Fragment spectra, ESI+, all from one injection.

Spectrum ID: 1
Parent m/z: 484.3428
{466.3325, 1000} C30H44NO3+ (H2O lost);{484.3422, 459} C30H46NO4+ (precursor);{467.3353, 377};{468.3414, 89};{392.2960, 77} C27H38NO+ (C3H8O3 lost)
{410.3061, 32};{269.1900, 27};{393.3005, 26};{297.2202, 23};{168.1034, 21}
{170.1178, 20};{152.1073, 19};{133.1018, 18};{411.3081, 17}
$$$$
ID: Likely formula C30H45NO4 ([M+H]+, ion C30H46NO4+). Observed at 5.2 min.

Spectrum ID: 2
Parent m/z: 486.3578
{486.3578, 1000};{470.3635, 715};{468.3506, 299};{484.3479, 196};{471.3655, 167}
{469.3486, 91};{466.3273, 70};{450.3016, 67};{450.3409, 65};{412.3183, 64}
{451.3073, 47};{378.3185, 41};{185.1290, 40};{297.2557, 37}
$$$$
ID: The ion is C30H48NO4+. Observed at 5.3 min.

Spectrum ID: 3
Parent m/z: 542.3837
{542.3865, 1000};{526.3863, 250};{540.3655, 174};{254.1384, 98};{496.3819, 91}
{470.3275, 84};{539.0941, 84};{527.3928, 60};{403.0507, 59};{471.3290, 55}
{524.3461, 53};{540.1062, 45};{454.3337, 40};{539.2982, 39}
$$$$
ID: Ion formula probably C33H52NO5+. A better scan would help confirm this. Observed at 5.3 min.

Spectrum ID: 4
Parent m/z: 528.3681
{510.3596, 1000} C32H48NO4+ (H2O lost);{528.3711, 497} C32H50NO5+ (precursor);{511.3617, 413};{454.3340, 194};{468.3480, 157} C30H46NO3+ (C2H4O2 lost)
{512.3712, 126};{526.3501, 115};{526.3908, 84};{470.3623, 71} C30H48NO3+ (C2H2O2 lost);{469.3467, 61}
{455.3282, 56};{525.3242, 43};{510.2936, 41};{457.3454, 37}
$$$$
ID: Likely formula C32H49NO5 ([M+H]+, ion C32H50NO5+). A better scan would help confirm this. Observed at 5.4 min.

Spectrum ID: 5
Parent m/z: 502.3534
{484.3416, 1000} C30H46NO4+ (H2O lost);{502.3505, 496} C30H48NO5+ (precursor);{198.1120, 374} C10H16NO3+;{466.3308, 354} C30H44NO3+ (2 H2O lost);{485.3444, 341}
{311.2381, 158} C22H31O+;{467.3344, 124};{486.3558, 120};{194.1156, 114};{410.3040, 98} C27H40NO2+ (C3H8O3 lost)
{196.1313, 68};{124.0759, 50} C7H10NO+;{468.3405, 50};{411.3084, 49}
$$$$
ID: Likely formula C30H47NO5 ([M+H]+, ion C30H48NO5+). Observed at 5.4 min.

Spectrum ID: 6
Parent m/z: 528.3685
{528.3691, 1000} C32H50NO5+ (precursor);{510.3575, 707} C32H48NO4+ (H2O lost);{511.3610, 305};{526.3532, 257};{454.3321, 214} C29H44NO3+ (C3H6O2 lost)
{512.3721, 145};{508.3462, 112};{470.3637, 106} C30H48NO3+ (C2H2O2 lost);{456.3488, 87} C29H46NO3+ (C3H4O2 lost);{455.3359, 87}
{468.3467, 84} C30H46NO3+ (C2H4O2 lost);{452.3200, 63};{509.3487, 57};{469.3480, 48}
$$$$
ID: Likely formula C32H49NO5 ([M+H]+, ion C32H50NO5+). A better scan would help confirm this. Observed at 5.5 min.

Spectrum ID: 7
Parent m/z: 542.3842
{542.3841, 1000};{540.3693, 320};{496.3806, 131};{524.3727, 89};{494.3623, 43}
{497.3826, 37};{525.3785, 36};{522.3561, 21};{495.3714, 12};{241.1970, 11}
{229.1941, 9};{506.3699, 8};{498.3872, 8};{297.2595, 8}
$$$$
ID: Ion formula probably C33H52NO5+. Observed at 5.5 min.

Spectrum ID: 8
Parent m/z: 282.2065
{182.1170, 1000} C10H16NO2+;{224.1645, 947} C13H22NO2+ (C3H6O lost);{136.1124, 942} C9H14N+;{178.1601, 333} C12H20N+;{225.1700, 221}
{196.1711, 142};{110.0967, 131} C7H12N+;{124.0762, 125} C7H10NO+;{178.1193, 110};{237.1020, 102}
{179.1603, 99};{183.1187, 96};{122.0963, 89} C8H12N+;{93.0694, 84} C7H9+
$$$$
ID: Likely formula C16H27NO3 ([M+H]+, ion C16H28NO3+). Observed at 5.5 min.

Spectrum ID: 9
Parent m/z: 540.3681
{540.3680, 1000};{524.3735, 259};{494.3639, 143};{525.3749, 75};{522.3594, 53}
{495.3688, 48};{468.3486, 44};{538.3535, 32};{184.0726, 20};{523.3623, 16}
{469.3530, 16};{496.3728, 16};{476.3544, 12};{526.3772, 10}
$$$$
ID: Ion formula probably C33H50NO5+. Observed at 5.6 min.

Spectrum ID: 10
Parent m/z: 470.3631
{470.3634, 1000} C30H48NO3+ (precursor);{396.3262, 312} C27H42NO+ (C3H6O2 lost);{397.3307, 138};{468.3449, 25};{398.3341, 17}
{333.2078, 13};{107.0868, 12};{203.1441, 10};{84.0794, 9};{161.1286, 8}
{315.1629, 6};{137.1335, 6}
$$$$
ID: Likely formula C30H47NO3 ([M+H]+, ion C30H48NO3+). Likely class: Steroids and steroid derivatives. Observed at 5.6 min.
Ranked candidates for C30H47NO3 [M+H]+: CCC(=O)OC1CCC2(C)C(=CCC3C2CCC2(C)C3CC3OC4(CCC(C)CN4)C(C)C32)C1 0.05; CCC(=O)OC1CCC2(C)C(C1)C(=O)CC1C3CCC4C(C)C5CCC(C)CN5CC4C3CC12 (in silico) 0.05; something else 0.90

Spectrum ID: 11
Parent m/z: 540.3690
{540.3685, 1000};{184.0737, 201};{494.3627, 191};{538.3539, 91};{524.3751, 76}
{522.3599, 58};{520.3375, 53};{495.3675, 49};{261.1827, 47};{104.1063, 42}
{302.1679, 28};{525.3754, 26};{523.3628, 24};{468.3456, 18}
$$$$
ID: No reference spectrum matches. Formula: undetermined. Mass differences fit H2O to 522.3599, CH2O2 to 494.3627. Observed at 5.6 min.

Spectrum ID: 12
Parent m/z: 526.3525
{526.3522, 1000} C32H48NO5+ (precursor);{468.3478, 271} C30H46NO3+ (C2H2O2 lost);{480.3476, 258} C31H46NO3+ (CH2O2 lost);{454.3330, 220} C29H44NO3+ (C3H4O2 lost);{508.3450, 101}
{469.3525, 100};{455.3360, 99};{481.3487, 74};{509.3433, 49};{257.1879, 49}
{510.3532, 38};{394.3080, 38} C24H42O4+•;{482.3612, 37} C31H48NO3+ (CO2 lost);{511.3588, 32}
$$$$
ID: Ion formula probably C32H48NO5+. Observed at 5.6 min.

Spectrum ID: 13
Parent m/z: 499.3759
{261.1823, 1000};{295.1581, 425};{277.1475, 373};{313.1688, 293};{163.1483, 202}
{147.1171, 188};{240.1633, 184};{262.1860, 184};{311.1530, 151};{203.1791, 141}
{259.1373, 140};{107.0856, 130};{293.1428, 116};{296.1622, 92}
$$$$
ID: The ion is C30H52NaO4+. Some main peaks are unassigned, so the spectrum may be mixed. Observed at 5.7 min.

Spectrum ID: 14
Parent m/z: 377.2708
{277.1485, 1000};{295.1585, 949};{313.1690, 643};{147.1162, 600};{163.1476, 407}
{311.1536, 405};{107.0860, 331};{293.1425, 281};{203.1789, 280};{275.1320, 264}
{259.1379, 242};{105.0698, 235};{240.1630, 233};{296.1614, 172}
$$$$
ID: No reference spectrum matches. Formula: undetermined. Low-mass fragments fit 163.1476 C12H19+, 107.0860 C8H11+, 105.0698 C8H9+. Observed at 5.7 min.

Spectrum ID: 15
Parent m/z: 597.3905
{597.3906, 1000} C35H53N2O6+ (precursor);{534.3589, 361} C34H48NO4+ (CH5NO2 lost);{580.3646, 140} C35H50NO6+ (NH3 lost);{535.3599, 115};{581.3711, 50} C35H51NO6+•
{562.3523, 48} C35H48NO5+ (H2O + NH3 lost);{551.3859, 38} C34H51N2O4+ (CH2O2 lost);{536.3656, 25};{563.3521, 17};{552.3838, 15}
{245.1886, 14};{135.1128, 11};{109.1022, 10};{257.1904, 10}
$$$$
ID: Ion formula probably C35H53N2O6+. Observed at 5.7 min.

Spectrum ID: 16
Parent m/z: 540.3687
{540.3687, 1000} C33H50NO5+ (precursor);{494.3637, 166} C32H48NO3+ (CH2O2 lost);{522.3582, 94} C33H48NO4+ (H2O lost);{495.3669, 56};{523.3614, 33}
{257.1900, 15} C18H25O+;{496.3710, 11};{245.1911, 8} C17H25O+;{313.2535, 8} C22H33O+;{88.0399, 8} C3H6NO2+
{524.3679, 7};{135.1167, 6};{504.3486, 6};{271.2051, 6}
$$$$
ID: Likely formula C33H49NO5 ([M+H]+, ion C33H50NO5+). Observed at 5.7 min.

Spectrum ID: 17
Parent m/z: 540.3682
{540.3683, 1000} C33H50NO5+ (precursor);{494.3630, 180} C32H48NO3+ (CH2O2 lost);{522.3580, 101} C33H48NO4+ (H2O lost);{495.3660, 66};{523.3646, 39} C33H49NO4+•
{257.1905, 21} C18H25O+;{496.3720, 12};{135.1161, 11} C10H15+;{88.0392, 10} C3H6NO2+;{261.1797, 9}
{524.3718, 9};{245.1900, 8} C17H25O+;{271.2030, 8};{273.2209, 8} C19H29O+
$$$$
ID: Likely formula C33H49NO5 ([M+H]+, ion C33H50NO5+). Observed at 5.8 min.

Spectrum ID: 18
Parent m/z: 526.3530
{526.3523, 1000} C32H48NO5+ (precursor);{480.3470, 188} C31H46NO3+ (CH2O2 lost);{508.3405, 86} C32H46NO4+ (H2O lost);{481.3493, 77};{509.3416, 37}
{524.3776, 29};{245.1880, 25};{271.2075, 20};{238.1810, 19} C14H24NO2+;{257.1877, 19}
{121.1007, 17} C9H13+;{436.3581, 17} C30H46NO+ (C2H2O4 lost);{482.3548, 15};{227.1814, 12}
$$$$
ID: Likely formula C32H47NO5 ([M+H]+, ion C32H48NO5+). Observed at 5.9 min.

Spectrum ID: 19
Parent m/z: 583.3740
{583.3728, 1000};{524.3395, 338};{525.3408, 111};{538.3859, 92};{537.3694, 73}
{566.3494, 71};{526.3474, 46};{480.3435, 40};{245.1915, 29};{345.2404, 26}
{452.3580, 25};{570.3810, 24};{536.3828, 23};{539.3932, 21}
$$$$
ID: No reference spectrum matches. Formula: undetermined. Mass differences fit NH3 to 566.3494, CH2O2 to 537.3694. Observed at 5.9 min.

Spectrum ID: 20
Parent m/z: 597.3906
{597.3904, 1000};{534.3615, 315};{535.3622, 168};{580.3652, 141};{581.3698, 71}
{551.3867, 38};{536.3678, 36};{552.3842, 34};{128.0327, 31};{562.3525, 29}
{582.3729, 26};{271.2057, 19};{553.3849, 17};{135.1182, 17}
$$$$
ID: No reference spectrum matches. Formula: undetermined. Mass differences fit NH3 to 580.3652, CH2O2 to 551.3867. Observed at 5.9 min.

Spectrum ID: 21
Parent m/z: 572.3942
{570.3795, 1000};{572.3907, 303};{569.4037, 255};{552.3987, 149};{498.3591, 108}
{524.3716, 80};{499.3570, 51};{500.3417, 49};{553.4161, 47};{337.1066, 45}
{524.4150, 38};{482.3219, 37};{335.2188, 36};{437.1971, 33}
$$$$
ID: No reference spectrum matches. Candidate ion formulas, none certain: C34H54NO6+ (40% of fragment height). Observed at 5.9 min.

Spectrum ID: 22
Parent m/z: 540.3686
{540.3687, 1000} C33H50NO5+ (precursor);{494.3638, 153} C32H48NO3+ (CH2O2 lost);{522.3589, 67} C33H48NO4+ (H2O lost);{495.3665, 51};{476.3524, 34} C32H46NO2+ (CH2O2 + H2O lost)
{523.3618, 24};{538.3889, 19};{477.3578, 12};{257.1905, 12} C18H25O+;{496.3705, 10}
{313.2530, 7} C22H33O+;{88.0393, 7} C3H6NO2+;{520.3790, 7};{271.2064, 7} C19H27O+
$$$$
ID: Likely formula C33H49NO5 ([M+H]+, ion C33H50NO5+). Observed at 5.9 min.

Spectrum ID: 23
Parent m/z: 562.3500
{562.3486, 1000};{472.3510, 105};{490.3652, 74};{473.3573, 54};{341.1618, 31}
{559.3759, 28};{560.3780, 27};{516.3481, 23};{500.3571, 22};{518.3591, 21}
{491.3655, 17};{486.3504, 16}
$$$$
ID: Ion formula probably C33H49NNaO5+. This ion alone may not settle the call. Observed at 5.9 min.

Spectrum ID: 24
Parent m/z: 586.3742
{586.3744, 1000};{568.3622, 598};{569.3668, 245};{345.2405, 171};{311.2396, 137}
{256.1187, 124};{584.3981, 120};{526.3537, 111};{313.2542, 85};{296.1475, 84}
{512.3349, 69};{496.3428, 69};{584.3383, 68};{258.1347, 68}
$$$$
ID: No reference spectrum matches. Formula: undetermined. Mass differences fit H2O to 568.3622, C2H4O2 to 526.3537. Observed at 5.9 min.

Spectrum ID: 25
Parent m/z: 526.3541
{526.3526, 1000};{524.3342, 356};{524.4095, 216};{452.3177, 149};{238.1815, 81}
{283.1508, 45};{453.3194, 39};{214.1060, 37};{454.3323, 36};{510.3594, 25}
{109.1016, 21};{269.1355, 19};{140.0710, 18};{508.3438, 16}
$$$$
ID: Ion formula probably C32H48NO5+. A better scan would help confirm this. Observed at 6.0 min.

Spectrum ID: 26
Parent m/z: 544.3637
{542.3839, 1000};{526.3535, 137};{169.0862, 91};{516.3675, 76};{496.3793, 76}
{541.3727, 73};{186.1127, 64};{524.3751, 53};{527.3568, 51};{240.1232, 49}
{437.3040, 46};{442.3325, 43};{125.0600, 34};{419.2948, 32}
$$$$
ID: Ion formula probably C32H50NO6+. Some main peaks are unassigned, so the spectrum may be mixed. Observed at 6.0 min.

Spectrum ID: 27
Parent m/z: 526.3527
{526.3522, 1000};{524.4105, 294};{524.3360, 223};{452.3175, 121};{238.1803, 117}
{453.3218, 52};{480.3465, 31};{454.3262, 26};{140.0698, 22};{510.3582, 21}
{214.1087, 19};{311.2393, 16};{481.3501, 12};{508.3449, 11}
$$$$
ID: The ion is C32H48NO5+. A better scan would help confirm this. Observed at 6.0 min.

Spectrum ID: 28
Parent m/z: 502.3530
{168.1021, 1000} C9H14NO2+;{438.3360, 411} C29H44NO2+ (CH2O2 + H2O lost);{142.0858, 338} C7H12NO2+;{196.0968, 198} C10H14NO3+;{456.3462, 172} C29H46NO3+ (CH2O2 lost)
{187.1472, 166};{466.3351, 158};{484.3388, 157};{439.3369, 146};{257.2269, 142} C19H29+
{215.1807, 134};{150.0904, 129};{224.1630, 118};{161.1332, 117} C12H17+
$$$$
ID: Likely formula C30H47NO5 ([M+H]+, ion C30H48NO5+). Observed at 6.0 min.

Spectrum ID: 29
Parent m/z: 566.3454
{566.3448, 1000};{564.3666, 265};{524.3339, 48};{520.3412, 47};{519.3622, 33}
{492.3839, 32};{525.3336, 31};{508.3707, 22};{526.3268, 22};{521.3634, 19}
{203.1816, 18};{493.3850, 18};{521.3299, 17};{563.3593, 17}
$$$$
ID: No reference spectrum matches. Formula: undetermined. Mass differences fit C2H2O to 524.3339, CH2O2 to 520.3412. Observed at 6.0 min.

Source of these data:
Species: Acinonyx jubatus
Mass spectrometer: maXis
Data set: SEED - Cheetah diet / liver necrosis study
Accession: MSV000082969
